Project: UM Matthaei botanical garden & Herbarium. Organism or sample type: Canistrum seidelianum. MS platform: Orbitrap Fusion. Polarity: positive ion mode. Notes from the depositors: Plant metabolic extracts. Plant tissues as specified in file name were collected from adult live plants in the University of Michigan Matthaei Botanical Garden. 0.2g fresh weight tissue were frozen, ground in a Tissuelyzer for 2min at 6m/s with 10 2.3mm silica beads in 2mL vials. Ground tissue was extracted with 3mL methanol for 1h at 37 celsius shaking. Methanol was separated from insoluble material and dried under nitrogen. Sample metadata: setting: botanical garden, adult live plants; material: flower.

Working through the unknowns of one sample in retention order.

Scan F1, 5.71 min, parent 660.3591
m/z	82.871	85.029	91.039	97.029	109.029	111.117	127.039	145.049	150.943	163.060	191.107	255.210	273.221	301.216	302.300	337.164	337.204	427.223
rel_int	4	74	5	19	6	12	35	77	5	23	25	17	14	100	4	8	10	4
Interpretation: Likely Steviolbioside, C=C1CC23CCC4C(C)(C(=O)O)CCCC4(C)C2CCC1(OC1OC(CO)C(O)C(O)C1OC1OC(CO)C(O)C(O)C1O)C3 or a close isomer (C32H50O13, [M+NH4]+). Class: Prenol lipids. Confidence 0.76.
Structure candidates for C32H50O13 [M+NH4]+, most likely first: 41% Steviolbioside, C=C1CC23CCC4C(C)(C(=O)O)CCCC4(C)C2CCC1(OC1OC(CO)C(O)C(O)C1OC1OC(CO)C(O)C(O)C1O)C3 | 5% C=C1CC2C3CC4C(CCCC4(C)C(=O)O)C2C(C)CC1(OC1OC(CO)C(O)C(O)C1OC1OC(CO)C(O)C(O)C1O)C3 | 54% other
Peaks: 337.204 C22H27NO2+• | 337.164 C18H25O6+ | 301.216 C20H29O2+ | 273.221 C19H29O+ | 255.210 C19H27+ | 191.107 C12H15O2+ | 163.060 C6H11O5+ | 145.049 C6H9O4+ | 127.039 C6H7O3+ | 111.117 C8H15+ | 109.029 C6H5O2+ | 97.029 C5H5O2+ | 91.039 C3H7O3+ | 85.029 C4H5O2+

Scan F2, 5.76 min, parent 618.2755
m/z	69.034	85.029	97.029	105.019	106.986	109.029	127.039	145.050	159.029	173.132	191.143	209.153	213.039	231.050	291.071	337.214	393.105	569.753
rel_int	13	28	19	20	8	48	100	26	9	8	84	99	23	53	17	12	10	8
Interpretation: Ion formula probably C28H44NO14+. Confidence 0.75.
Peaks: 393.105 C15H21O12+ | 291.071 C11H15O9+ | 231.050 C9H11O7+ | 213.039 C9H9O6+ | 209.153 C13H21O2+ | 191.143 C13H19O+ | 173.132 C13H17+ | 159.029 C6H7O5+ | 145.050 C6H9O4+ | 127.039 C6H7O3+ | 109.029 C6H5O2+ | 105.019 C3H5O4+ | 97.029 C5H5O2+ | 85.029 C4H5O2+ | 69.034 C4H5O+

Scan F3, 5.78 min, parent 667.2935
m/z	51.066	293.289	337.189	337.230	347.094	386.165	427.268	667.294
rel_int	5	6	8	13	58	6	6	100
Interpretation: Ion formula probably C31H48NaO14+. Confidence 0.71.
Peaks: 667.294 C31H48NaO14+ precursor | 347.094 C12H20NaO10+

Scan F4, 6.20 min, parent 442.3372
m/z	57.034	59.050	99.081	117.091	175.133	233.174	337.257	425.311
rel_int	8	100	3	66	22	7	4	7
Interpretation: [M+NH4]+ of C21H44O8, probably PPG (7), CC(O)COC(C)COC(C)COC(C)COC(C)COC(C)COC(C)CO. Class: Organooxygen compounds. Confidence 0.86.
Structure candidates for C21H44O8 [M+NH4]+, most likely first: 86% PPG (7), CC(O)COC(C)COC(C)COC(C)COC(C)COC(C)COC(C)CO | 3% CC(O)COCC(C)OCC(C)OCC(C)OCC(C)OCC(C)OCC(C)O | 11% other
Peaks: 425.311 C21H45O8+ loss of NH3 | 233.174 C12H25O4+ | 175.133 C9H19O3+ | 117.091 C6H13O2+ | 59.050 C3H7O+ | 57.034 C3H5O+

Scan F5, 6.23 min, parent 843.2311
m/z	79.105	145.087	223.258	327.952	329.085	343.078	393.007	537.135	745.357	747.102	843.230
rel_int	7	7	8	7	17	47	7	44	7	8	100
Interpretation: Ion C38H44NaO20+, likely [M+Na]+ of C38H44O20; structure open. Class: Carboxylic acids and derivatives. Confidence 0.83.
Structure candidates for C38H44O20 [M+Na]+, most likely first: 23% Smiglaside C (Not validated), COc1cc(C=CC(=O)OCC2OC(CO)(OC3OC(COC(C)=O)C(OC(C)=O)C(O)C3OC(C)=O)C(OC(=O)C=Cc3ccc(O)c(OC)c3)C2O)ccc1O | 3% COc1cc(C=CC(=O)OCC2OC(CO)(OC3OC(COC(C)=O)C(O)C(OC(C)=O)C3OC(C)=O)C(OC(=O)C=Cc3ccc(O)c(OC)c3)C2O)ccc1O (in silico) | 74% other
Peaks: 843.230 C38H44NaO20+ precursor | 393.007 C14H10NaO12+ | 343.078 C16H16NaO7+ | 329.085 C12H18NaO9+ | 145.087 C7H13O3+

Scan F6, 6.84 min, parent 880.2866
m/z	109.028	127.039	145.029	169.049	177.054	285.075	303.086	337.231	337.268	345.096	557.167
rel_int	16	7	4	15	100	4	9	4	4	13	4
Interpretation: [M+NH4]+ of C40H46O21; a weak lead is COc1cc(C=CC(=O)OCC2OC(COC(C)=O)(OC3OC(COC(C)=O)C(O)C(OC(C)=O)C3OC(C)=O)C(OC(=O)C=Cc3ccc(O)c(OC)c3)C2O)ccc1O or something close to it. Class: Carboxylic acids and derivatives. Confidence 0.53.
Structure candidates for C40H46O21 [M+NH4]+, most likely first: 30% COc1cc(C=CC(=O)OCC2OC(COC(C)=O)(OC3OC(COC(C)=O)C(OC(C)=O)C(O)C3OC(C)=O)C(OC(=O)C=Cc3ccc(O)c(OC)c3)C2O)ccc1O | 19% COc1cc(C=CC(=O)OCC2OC(COC(C)=O)(OC3OC(COC(C)=O)C(O)C(OC(C)=O)C3OC(C)=O)C(OC(=O)C=Cc3ccc(O)c(OC)c3)C2O)ccc1O | 9% COc1cc(C=CC(=O)OCC2OC(COC(C)=O)(OC3OC(COC(C)=O)C(OC(C)=O)C(OC(C)=O)C3O)C(OC(=O)C=Cc3ccc(O)c(OC)c3)C2O)ccc1O | 42% other
Peaks: 345.096 C18H17O7+ | 303.086 C16H15O6+ | 285.075 C16H13O5+ | 177.054 C10H9O3+ | 169.049 C8H9O4+ | 127.039 C6H7O3+ | 109.028 C6H5O2+

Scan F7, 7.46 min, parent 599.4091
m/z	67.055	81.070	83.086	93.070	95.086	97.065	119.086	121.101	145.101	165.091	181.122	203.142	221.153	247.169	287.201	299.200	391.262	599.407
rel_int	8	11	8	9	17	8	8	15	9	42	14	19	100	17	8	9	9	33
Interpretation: Ion formula probably C40H55O4+. Confidence 0.81.
Peaks: 599.407 C40H55O4+ precursor | 299.200 C20H27O2+ | 287.201 C19H27O2+ | 247.169 C16H23O2+ | 221.153 C14H21O2+ | 203.142 C14H19O+ | 181.122 C11H17O2+ | 165.091 C10H13O2+ | 145.101 C11H13+ | 121.101 C9H13+ | 119.086 C9H11+ | 97.065 C6H9O+ | 95.086 C7H11+ | 93.070 C7H9+ | 83.086 C6H11+ | 81.070 C6H9+ | 67.055 C5H7+

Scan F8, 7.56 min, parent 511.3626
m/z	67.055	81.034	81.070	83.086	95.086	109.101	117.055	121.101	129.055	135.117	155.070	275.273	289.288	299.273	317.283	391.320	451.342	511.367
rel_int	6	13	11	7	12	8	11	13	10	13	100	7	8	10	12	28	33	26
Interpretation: Precursor loses C2H4O2 to 451.342. Tentative formulas, best first: C29H51O7+ (96% of fragment height). If right, neutral C29H50O7, [M+H]+. If C29H51O7+: assigned ions: 451.342 C27H47O5+, 391.320 C25H43O3+, 317.283 C22H37O+, 299.273 C22H35+, 275.273 C20H35+, 155.070 C8H11O3+, 135.117 C10H15+, 129.055 C6H9O3+, 121.101 C9H13+, 117.055 C5H9O3+, 109.101 C8H13+, 95.086 C7H11+, 83.086 C6H11+, 81.070 C6H9+, 81.034 C5H5O+, 67.055 C5H7+. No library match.
